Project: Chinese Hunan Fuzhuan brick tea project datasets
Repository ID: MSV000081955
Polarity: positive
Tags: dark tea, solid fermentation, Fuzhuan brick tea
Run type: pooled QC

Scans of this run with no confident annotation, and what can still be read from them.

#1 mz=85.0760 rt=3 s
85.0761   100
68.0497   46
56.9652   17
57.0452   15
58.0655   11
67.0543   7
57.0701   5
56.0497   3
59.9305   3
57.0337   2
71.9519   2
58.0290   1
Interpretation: C4H9N2+; most likely C4H8N2 as [M+H]+. No structure assigned. Estimated probability 0.84.
Peaks: m/z 85.0761 C4H9N2+ precursor; m/z 68.0497 C4H6N+ (NH3 lost); m/z 58.0655 C3H8N+ (HCN lost); m/z 57.0452 C2H5N2+ (C2H4 lost); m/z 56.0497 C3H6N+ (CH3N lost)

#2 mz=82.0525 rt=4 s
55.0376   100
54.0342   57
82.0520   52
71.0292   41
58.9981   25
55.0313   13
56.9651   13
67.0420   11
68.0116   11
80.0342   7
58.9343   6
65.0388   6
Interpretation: Formula: undetermined. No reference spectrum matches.

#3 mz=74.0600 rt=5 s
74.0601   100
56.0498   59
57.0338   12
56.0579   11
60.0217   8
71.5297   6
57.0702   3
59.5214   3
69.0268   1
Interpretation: Ion formula C3H8NO+; adduct and structure open. May be an in-source fragment. Estimated probability 1.00.
Peaks: m/z 74.0601 C3H8NO+ precursor; m/z 57.0338 C3H5O+ (NH3 lost); m/z 56.0498 C3H6N+ (H2O lost)

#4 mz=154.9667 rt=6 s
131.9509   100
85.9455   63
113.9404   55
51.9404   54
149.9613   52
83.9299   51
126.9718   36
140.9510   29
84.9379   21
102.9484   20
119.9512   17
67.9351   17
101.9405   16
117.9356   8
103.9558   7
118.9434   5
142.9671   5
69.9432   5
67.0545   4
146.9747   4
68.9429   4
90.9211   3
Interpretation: Reads as inorganic or metal-containing ion. Estimated probability 0.80.

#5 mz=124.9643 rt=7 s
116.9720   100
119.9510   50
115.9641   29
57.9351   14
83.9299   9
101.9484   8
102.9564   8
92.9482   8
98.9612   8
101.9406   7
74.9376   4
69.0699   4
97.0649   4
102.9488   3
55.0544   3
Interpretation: Reads as inorganic or metal-containing ion. Estimated probability 0.80.

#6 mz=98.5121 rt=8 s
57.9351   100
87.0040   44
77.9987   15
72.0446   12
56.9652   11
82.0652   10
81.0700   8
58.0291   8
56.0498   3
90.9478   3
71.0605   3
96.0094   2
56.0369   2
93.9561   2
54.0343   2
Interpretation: Formula: undetermined. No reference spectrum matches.

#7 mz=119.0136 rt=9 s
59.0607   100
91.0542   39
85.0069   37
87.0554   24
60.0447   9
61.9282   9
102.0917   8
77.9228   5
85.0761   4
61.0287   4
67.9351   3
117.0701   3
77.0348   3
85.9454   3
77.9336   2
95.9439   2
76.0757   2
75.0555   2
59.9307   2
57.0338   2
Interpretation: Formula: undetermined. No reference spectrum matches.

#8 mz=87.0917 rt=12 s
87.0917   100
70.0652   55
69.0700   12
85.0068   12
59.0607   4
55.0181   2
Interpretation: C4H11N2+; most likely C4H10N2 as [M+H]+. No structure assigned. Estimated probability 0.71.
Candidates for C4H10N2 [M+H]+, with the chance of each: 3-methylcyclopropane-1,2-diamine, CC1C(N)C1N (0.06); 2-methylpropanimidamide, CC(C)C(=N)N (0.03); 1-Aminopyrrolidine, NN1CCCC1 (0.03); other (0.88)
Peaks: m/z 87.0917 C4H11N2+ precursor; m/z 70.0652 C4H8N+ (NH3 lost); m/z 59.0607 C2H7N2+ (C2H4 lost)
